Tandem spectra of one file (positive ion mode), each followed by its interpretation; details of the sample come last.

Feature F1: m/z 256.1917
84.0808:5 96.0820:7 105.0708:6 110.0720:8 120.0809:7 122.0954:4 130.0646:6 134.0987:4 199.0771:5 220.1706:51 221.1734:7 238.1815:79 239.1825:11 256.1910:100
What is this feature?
Likely formula C14H25NO3 ([M+H]+, ion C14H26NO3+). RT = 2.8 min.
Assigned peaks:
  84.0808: C5H10N+ (C9H16O3 lost)
  96.0820: C6H10N+ (C8H16O3 lost)
  105.0708: C8H9+ (C6H17NO3 lost)
  120.0809: C8H10N+ (C6H16O3 lost)
  220.1706: C14H22NO+ (2 H2O lost)
  238.1815: C14H24NO2+ (H2O lost)
  256.1910: C14H26NO3+ (precursor)

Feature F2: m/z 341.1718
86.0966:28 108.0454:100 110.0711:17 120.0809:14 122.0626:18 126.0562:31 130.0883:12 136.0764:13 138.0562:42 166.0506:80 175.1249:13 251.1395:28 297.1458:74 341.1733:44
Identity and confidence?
Likely metal adduct ion. RT = 2.8 min

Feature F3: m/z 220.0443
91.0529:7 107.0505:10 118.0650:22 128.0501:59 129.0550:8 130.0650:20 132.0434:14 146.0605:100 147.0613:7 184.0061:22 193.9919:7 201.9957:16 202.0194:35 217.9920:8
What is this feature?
Small ions: 128.0501 C9H6N+, 118.0650 C8H8N+. No confident formula. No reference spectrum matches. RT = 2.9 min

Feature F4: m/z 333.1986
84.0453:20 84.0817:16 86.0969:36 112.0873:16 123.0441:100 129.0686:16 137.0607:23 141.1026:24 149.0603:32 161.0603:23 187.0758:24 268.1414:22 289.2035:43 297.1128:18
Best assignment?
Small ions: 141.1026 C7H13N2O+, 112.0873 C5H10N3+, 86.0969 C5H12N+, 84.0453 C4H6NO+. Often a marker: 86.0969 (leucine or isoleucine immonium), 84.0453 (glutamate or glutamine fragment); isomers are possible. No confident formula. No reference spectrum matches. RT = 2.9 min

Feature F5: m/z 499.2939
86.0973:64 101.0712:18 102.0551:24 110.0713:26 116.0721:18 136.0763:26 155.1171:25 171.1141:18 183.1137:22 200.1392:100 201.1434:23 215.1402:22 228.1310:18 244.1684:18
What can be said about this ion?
Small ions: 171.1141 C8H15N2O2+, 136.0763 C8H10NO+, 110.0713 C5H8N3+, 102.0551 C4H8NO2+, 101.0712 C4H9N2O+, 86.0973 C5H12N+. Often a marker: 136.0763 (tyrosine immonium), 110.0713 (histidine immonium), 86.0973 (leucine or isoleucine immonium); isomers are possible. No confident formula. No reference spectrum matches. RT = 2.9 min

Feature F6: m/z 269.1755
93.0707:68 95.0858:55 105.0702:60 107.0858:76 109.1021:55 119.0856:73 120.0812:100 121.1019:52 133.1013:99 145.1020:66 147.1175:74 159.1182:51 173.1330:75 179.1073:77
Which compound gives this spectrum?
Small ions: 147.1175 C11H15+, 133.1013 C10H13+, 121.1019 C9H13+, 120.0812 C8H10N+, 119.0856 C9H11+, 109.1021 C8H13+, 107.0858 C8H11+, 105.0702 C8H9+, 95.0858 C7H11+, 93.0707 C7H9+. Often a marker: 120.0812 (phenylalanine immonium); isomers are possible. No confident formula. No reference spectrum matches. RT = 2.9 min

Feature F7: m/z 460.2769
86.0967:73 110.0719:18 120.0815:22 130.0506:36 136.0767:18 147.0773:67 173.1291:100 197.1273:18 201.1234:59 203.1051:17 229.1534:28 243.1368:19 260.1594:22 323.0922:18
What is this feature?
Likely formula C20H37N5O7 ([M+H]+, ion C20H38N5O7+). RT = 3.0 min.
Assigned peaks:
  86.0967: C5H12N+
  110.0719: C5H8N3+
  120.0815: C8H10N+
  130.0506: C5H8NO3+
  136.0767: C8H10NO+
  147.0773: C5H11N2O3+
  173.1291: C8H17N2O2+
  197.1273: C8H15N5O+•
  201.1234: C9H17N2O3+
  243.1368: C14H17N3O+•

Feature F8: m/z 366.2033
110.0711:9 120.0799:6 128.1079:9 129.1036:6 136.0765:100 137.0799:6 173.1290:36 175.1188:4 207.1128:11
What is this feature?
Likely formula C18H27N3O5 ([M+H]+, ion C18H28N3O5+). RT = 3.0 min.
Assigned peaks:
  110.0711: C5H8N3+
  128.1079: C7H14NO+
  129.1036: C6H13N2O+
  136.0765: C8H10NO+
  173.1290: C8H17N2O2+ (C10H11NO3 lost)
  207.1128: C11H15N2O2+ (C7H13NO3 lost)
Structure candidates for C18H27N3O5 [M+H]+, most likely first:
  0.05 Ala-Tyr-Leu, CC(C)CC(NC(=O)C(Cc1ccc(O)cc1)NC(=O)C(C)N)C(=O)O
  0.04 Ala-Tyr-Ile, CCC(C)C(NC(=O)C(Cc1ccc(O)cc1)NC(=O)C(C)N)C(=O)O
  0.04 Tyr-Ala-Leu, CC(C)CC(NC(=O)C(C)NC(=O)C(N)Cc1ccc(O)cc1)C(=O)O
  0.87 not listed

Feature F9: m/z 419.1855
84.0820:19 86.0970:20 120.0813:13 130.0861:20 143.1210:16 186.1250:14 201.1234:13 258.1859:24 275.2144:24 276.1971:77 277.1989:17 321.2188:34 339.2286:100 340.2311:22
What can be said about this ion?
Losses from the precursor: SO3 to 339.2286. Small ions: 120.0813 C8H10N+, 86.0970 C5H12N+. Often a marker: 86.0970 (leucine or isoleucine immonium); isomers are possible. No confident formula. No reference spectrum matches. RT = 3.0 min

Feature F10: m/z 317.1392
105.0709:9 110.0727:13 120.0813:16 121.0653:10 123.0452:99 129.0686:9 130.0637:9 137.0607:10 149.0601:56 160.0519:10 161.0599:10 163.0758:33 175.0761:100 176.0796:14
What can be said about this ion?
Small ions: 137.0607 C8H9O2+, 121.0653 C8H9O+, 120.0813 C8H10N+. Often a marker: 120.0813 (phenylalanine immonium); isomers are possible. No confident formula. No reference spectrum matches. RT = 3.0 min

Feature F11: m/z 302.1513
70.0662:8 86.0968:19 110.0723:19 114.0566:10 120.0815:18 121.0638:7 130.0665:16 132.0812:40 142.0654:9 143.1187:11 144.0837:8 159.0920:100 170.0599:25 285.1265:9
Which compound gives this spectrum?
[M+H]+ of C16H19N3O3; probably trp-pro, NC(Cc1c[nH]c2ccccc12)C(=O)N1CCCC1C(=O)O or a near isomer. RT = 3.1 min.
Assigned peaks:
  70.0662: C4H8N+
  86.0968: C5H12N+
  110.0723: C5H8N3+ (C11H12O3 lost)
  120.0815: C8H10N+ (C8H10N2O3 lost)
  130.0665: C9H8N+ (C7H12N2O3 lost)
  132.0812: C9H10N+ (C7H10N2O3 lost)
  142.0654: C10H8N+ (C6H12N2O3 lost)
  143.1187: C7H15N2O+ (C9H5NO2 lost)
  159.0920: C10H11N2+ (C6H9NO3 lost)
  170.0599: C11H8NO+ (C5H12N2O2 lost)
Structure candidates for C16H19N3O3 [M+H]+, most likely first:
  0.74 trp-pro, NC(Cc1c[nH]c2ccccc12)C(=O)N1CCCC1C(=O)O
  0.26 not listed

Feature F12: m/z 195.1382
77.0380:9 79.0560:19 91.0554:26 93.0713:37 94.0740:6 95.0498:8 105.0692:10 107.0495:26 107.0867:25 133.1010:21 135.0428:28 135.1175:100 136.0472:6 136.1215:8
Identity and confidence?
Composition C12H19O2+; not identified further. This scan alone may not settle the call. RT = 3.2 min.
Assigned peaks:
  77.0380: C6H5+ (C6H14O2 lost)
  91.0554: C7H7+ (C5H12O2 lost)
  93.0713: C7H9+ (C5H10O2 lost)
  95.0498: C6H7O+ (C6H12O lost)
  107.0495: C7H7O+ (C5H12O lost)
  107.0867: C8H11+ (C4H8O2 lost)
  133.1010: C10H13+ (C2H6O2 lost)
  135.1175: C10H15+ (C2H4O2 lost)

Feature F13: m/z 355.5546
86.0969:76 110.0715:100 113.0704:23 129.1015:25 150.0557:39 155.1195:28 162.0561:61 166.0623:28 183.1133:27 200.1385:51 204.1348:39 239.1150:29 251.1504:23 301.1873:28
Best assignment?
Small ions: 110.0715 C5H8N3+, 86.0969 C5H12N+. Often a marker: 110.0715 (histidine immonium), 86.0969 (leucine or isoleucine immonium); isomers are possible. No confident formula. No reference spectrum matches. RT = 3.2 min

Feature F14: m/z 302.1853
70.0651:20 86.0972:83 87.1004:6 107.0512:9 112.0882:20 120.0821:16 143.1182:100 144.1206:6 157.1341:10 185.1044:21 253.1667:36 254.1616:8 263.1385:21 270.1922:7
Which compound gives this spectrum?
Small ions: 157.1341 C8H17N2O+, 143.1182 C7H15N2O+, 86.0972 C5H12N+, 70.0651 C4H8N+. Often a marker: 86.0972 (leucine or isoleucine immonium), 70.0651 (proline immonium); isomers are possible. No confident formula. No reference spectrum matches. RT = 3.3 min

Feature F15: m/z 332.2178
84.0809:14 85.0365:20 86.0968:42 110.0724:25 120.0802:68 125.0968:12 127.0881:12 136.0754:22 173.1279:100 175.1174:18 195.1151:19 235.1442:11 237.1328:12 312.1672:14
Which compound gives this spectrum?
Composition C15H30N3O5+; not identified further. This scan alone may not settle the call. RT = 3.3 min

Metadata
Sample origin: Mus musculus
MS platform: maXis
Preparation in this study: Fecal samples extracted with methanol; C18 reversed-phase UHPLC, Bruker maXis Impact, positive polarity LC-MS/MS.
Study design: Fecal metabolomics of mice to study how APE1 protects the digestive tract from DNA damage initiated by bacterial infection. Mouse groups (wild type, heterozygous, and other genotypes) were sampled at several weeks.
Run details: material: feces; extract: methanol; method: C18 RP-UHPLC, positive mode, maXis Impact
Data set: SEED Mouse Fecal
